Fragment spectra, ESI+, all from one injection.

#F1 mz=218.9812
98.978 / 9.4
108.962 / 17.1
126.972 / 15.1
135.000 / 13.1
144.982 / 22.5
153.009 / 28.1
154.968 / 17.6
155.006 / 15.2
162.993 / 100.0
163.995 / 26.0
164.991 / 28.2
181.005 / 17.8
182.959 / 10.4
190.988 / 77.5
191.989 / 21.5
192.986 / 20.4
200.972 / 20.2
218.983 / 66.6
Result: Likely inorganic or metal-containing ion. RT 69 s.

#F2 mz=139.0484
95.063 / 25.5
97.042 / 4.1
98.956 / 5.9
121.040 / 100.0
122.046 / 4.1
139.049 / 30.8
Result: Ion C6H7N2O2+, likely [M+H]+ of C6H6N2O2; structure open. RT 119 s.
Fragment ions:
  139.049 = precursor
  121.040 = C6H5N2O+ loss of H2O
Possible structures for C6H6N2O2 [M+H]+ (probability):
  2-aminonicotinic acid, Nc1ncccc1C(=O)O, p=17%
  Urocanic acid, O=C(O)C=Cc1cnc[nH]1, p=10%
  4-aminonicotinic acid, Nc1ccncc1C(=O)O, p=9%
  not listed, p=64%

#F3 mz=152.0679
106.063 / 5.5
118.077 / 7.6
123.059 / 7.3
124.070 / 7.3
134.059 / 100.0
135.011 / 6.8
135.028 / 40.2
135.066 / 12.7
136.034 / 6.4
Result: Candidate ion formulas, none certain: C6H11NNaO2+ (63% of fragment height). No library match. RT 146 s.

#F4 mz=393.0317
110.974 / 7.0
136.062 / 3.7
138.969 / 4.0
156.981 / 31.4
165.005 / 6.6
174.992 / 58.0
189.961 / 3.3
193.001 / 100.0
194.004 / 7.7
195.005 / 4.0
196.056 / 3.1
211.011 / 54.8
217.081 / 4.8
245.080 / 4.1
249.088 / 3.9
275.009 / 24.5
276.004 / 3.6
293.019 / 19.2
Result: Candidate ion formulas, none certain: C15H13N4O5S2+ (100% of fragment height). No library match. RT 238 s.

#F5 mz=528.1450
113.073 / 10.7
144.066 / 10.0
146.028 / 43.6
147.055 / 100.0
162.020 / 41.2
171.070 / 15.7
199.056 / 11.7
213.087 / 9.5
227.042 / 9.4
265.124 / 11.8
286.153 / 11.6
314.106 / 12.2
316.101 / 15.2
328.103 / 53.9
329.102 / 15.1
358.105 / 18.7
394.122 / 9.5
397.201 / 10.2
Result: Fragments with one fitting formula: 113.073 C5H9N2O+. Candidate ion formulas, none certain: C25H26N3O8S+ (93% of fragment height). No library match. RT 250 s.

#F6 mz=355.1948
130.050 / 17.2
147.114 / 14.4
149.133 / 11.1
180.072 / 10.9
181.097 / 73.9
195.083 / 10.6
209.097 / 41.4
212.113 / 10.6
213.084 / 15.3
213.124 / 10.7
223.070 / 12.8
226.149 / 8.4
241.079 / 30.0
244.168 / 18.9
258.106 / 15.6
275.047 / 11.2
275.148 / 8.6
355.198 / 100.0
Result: Fragments with one fitting formula: 149.133 C11H17+. Formula: undetermined. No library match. RT 303 s.

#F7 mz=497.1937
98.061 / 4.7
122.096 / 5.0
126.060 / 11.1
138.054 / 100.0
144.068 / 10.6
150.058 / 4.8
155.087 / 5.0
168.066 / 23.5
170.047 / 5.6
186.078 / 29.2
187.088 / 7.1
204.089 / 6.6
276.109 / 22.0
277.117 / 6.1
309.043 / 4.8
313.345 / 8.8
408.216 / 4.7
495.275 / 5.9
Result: Tentatively (NAG)(NAM)-None, CC(=O)NC1C(OC2C(CO)OC(O)C(NC(C)=O)C2OC(C)C(=O)O)OC(CO)C(O)C1O or a related isomer (C19H32N2O13, [M+H]+). Likely class: Organooxygen compounds. RT 433 s.
Fragment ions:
  276.109 = C11H18NO7+
  187.088 = C11H11N2O+
  186.078 = C8H12NO4+
  170.047 = C7H8NO4+
  168.066 = C8H10NO3+
  155.087 = C12H11+
  138.054 = C7H8NO2+
  122.096 = C8H12N+
  98.061 = C5H8NO+
Possible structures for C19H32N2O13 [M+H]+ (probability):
  (NAG)(NAM)-None, CC(=O)NC1C(OC2C(CO)OC(O)C(NC(C)=O)C2OC(C)C(=O)O)OC(CO)C(O)C1O, p=32%
  beta-MurNAc-(1->4)-GlcpNAc, CC(=O)NC1C(O)OC(CO)C(OC2OC(CO)C(O)C(OC(C)C(=O)O)C2NC(C)=O)C1O, p=13%
  not listed, p=55%

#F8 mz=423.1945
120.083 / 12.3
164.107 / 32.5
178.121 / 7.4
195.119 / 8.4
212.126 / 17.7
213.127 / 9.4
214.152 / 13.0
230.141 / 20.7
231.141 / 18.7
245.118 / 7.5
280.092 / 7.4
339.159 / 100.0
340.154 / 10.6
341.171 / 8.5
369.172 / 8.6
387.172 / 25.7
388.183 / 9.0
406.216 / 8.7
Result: Mass differences fit 2 H2O to 387.172. Candidate ion formulas, none certain: C21H31N2O5S+ (96% of fragment height). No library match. RT 447 s.

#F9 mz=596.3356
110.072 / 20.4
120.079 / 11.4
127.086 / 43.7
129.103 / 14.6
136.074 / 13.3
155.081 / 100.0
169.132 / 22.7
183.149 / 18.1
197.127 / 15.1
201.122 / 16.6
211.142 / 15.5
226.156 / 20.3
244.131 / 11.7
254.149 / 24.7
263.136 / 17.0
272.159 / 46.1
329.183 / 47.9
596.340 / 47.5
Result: Best ion formula, uncertain: C27H46N7O8+. RT 515 s.
Fragment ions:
  254.149 = C12H20N3O3+
  226.156 = C11H20N3O2+
  197.127 = C10H17N2O2+
  183.149 = C10H19N2O+
  155.081 = C7H11N2O2+
  129.103 = C6H13N2O+
  127.086 = C6H11N2O+
  110.072 = C5H8N3+

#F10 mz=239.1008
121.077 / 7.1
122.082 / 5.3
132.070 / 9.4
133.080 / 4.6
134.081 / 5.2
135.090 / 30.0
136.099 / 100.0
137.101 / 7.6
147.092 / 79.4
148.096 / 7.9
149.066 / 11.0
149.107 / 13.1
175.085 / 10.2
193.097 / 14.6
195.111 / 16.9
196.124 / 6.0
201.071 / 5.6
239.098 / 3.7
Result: Ion C11H15N2O4+, likely [M+H]+ of C11H14N2O4; structure open. RT 544 s.
Fragment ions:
  195.111 = C10H15N2O2+ loss of CO2
  193.097 = C10H13N2O2+ loss of CH2O2
  175.085 = C10H11N2O+ loss of CH2O2 + H2O
  149.107 = C9H13N2+ loss of C2H2O4
  147.092 = C9H11N2+ loss of C2H4O4
  135.090 = C8H11N2+ loss of C3H4O4
  134.081 = C5H12NO3+ loss of C6H3NO
  121.077 = C7H9N2+ loss of C4H6O4

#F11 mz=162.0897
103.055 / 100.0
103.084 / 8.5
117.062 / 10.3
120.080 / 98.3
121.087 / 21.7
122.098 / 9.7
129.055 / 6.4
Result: Mass differences fit C2H2O to 120.080. Candidate ion formulas, none certain: C10H12NO+ (76% of fragment height). Top candidate: [M+H]+ of C10H11NO. If C10H12NO+: fragments: 120.080 C8H10N+, 103.055 C8H7+. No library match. RT 588 s.

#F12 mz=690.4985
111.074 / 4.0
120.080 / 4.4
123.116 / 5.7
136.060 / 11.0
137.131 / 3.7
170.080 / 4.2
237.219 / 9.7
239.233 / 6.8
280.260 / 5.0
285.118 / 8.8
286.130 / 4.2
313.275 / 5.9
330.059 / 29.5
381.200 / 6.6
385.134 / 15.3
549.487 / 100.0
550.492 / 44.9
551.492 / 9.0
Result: Ion C37H73NO8P+, likely [M+H]+ of C37H72NO8P; structure open. Likely class: Glycerophospholipids. RT 599 s.
Fragment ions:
  549.487 = C35H65O4+ loss of C2H8NO4P
  381.200 = C17H34O7P+
  313.275 = C19H37O3+
  237.219 = C16H29O+
  170.080 = C8H12NO3+
  136.060 = C4H10NO4+
  123.116 = C9H15+
  120.080 = C8H10N+

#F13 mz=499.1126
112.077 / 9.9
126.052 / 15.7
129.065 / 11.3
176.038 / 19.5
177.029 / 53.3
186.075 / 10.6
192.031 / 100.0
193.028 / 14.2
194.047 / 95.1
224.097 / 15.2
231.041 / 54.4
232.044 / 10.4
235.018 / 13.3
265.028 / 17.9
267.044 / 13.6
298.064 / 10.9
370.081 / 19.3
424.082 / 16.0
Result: Mass differences fit C2H5NO2 to 424.082. Candidate ion formulas, none certain: C19H23N4O10S+ (100% of fragment height). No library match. RT 604 s.

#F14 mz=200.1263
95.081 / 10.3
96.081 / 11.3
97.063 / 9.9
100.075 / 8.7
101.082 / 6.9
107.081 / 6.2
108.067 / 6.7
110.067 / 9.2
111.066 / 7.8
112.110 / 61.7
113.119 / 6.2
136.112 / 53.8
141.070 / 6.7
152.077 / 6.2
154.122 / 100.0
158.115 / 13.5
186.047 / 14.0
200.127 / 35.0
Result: Best ion formula, uncertain: C10H18NO3+. Likely class: Carboxylic acids and derivatives. RT 614 s.
Fragment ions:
  200.127 = precursor
  154.122 = C9H16NO+ loss of CH2O2
  136.112 = C9H14N+ loss of CH2O2 + H2O
  108.067 = C3H10NO3+ loss of C7H8
  100.075 = C5H10NO+ loss of C5H8O2
  97.063 = C6H9O+ loss of C4H9NO2
  96.081 = C6H10N+ loss of C4H8O3

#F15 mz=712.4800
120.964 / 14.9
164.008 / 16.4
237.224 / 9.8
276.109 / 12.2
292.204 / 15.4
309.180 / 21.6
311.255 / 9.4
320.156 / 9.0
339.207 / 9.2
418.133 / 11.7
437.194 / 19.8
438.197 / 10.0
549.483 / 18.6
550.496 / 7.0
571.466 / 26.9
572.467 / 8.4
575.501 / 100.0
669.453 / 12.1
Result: Mass differences fit C2H8NO4P to 571.466. Formula: undetermined. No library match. RT 640 s.

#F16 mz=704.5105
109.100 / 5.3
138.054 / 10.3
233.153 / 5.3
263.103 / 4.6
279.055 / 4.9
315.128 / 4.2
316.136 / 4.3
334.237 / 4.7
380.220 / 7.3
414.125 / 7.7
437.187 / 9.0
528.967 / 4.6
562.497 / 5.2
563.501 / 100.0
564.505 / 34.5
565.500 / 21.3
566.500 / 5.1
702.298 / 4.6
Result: Candidate ion formulas, none certain: C41H70NO8+ (80% of fragment height). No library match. RT 645 s.

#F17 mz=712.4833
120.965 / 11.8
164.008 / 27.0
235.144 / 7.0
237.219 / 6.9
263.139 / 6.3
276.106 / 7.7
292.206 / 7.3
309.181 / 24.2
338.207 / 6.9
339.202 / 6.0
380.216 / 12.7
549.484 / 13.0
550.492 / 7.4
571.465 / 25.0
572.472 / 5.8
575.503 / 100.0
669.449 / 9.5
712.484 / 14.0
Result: Ion C37H72NNaO8P+, likely [M+Na]+ of C37H72NO8P; structure open. Likely class: Glycerophospholipids. RT 683 s.
Fragment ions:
  712.484 = precursor
  669.449 = C35H67NaO8P+ loss of C2H5N
  575.503 = C35H68NaO4+ loss of C2H4NO4P
  164.008 = C2H8NNaO4P+

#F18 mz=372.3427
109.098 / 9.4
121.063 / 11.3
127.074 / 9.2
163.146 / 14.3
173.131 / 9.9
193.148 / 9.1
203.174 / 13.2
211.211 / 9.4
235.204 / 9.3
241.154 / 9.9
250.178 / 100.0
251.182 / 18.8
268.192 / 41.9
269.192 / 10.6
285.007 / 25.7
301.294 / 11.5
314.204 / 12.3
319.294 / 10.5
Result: Formula: undetermined. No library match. RT 699 s.

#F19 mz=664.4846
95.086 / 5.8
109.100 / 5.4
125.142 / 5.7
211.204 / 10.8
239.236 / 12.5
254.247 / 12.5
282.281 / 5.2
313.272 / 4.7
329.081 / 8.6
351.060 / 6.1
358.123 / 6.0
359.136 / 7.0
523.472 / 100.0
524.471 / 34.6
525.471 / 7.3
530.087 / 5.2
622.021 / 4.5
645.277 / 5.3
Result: A weak lead: PE 30:0, C35H70NO8P, [M+H]+. RT 861 s.
Fragment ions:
  523.472 = C33H63O4+ loss of C2H8NO4P
  313.272 = C19H37O3+
  282.281 = C18H36NO+
  254.247 = C16H32NO+
  239.236 = C16H31O+
  211.204 = C14H27O+
  109.100 = C8H13+
  95.086 = C7H11+

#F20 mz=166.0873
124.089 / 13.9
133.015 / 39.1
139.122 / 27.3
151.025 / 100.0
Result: Best ion formula, uncertain: C9H12NO2+. Much of the strong signal is not assigned to this ion. RT 1113 s.

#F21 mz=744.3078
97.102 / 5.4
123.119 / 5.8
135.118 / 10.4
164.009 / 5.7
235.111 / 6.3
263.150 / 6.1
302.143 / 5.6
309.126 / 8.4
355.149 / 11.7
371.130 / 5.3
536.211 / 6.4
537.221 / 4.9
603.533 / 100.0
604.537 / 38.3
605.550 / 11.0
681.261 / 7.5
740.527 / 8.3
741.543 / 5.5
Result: Fragments with one fitting formula: 135.118 C10H15+, 97.102 C7H13+. Formula: undetermined. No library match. RT 1144 s.

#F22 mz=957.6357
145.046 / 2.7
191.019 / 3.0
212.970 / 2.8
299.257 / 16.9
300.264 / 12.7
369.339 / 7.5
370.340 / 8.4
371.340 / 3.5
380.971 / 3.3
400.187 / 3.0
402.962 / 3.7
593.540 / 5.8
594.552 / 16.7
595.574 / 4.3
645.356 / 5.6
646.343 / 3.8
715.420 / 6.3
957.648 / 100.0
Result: A weak lead: PI 43:4, C52H93O13P, [M+H]+. This scan alone may not settle the call. RT 1198 s.
Fragment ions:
  957.648 = precursor
  369.339 = C23H45O3+
  299.257 = C18H35O3+
  191.019 = C6H7O7+

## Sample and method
Organism listed for the study: Colostethus panamansis
Instrument: maXis
Medium: R2A broth
Extract: ethyl acetate
Setting: ventral skin
Title: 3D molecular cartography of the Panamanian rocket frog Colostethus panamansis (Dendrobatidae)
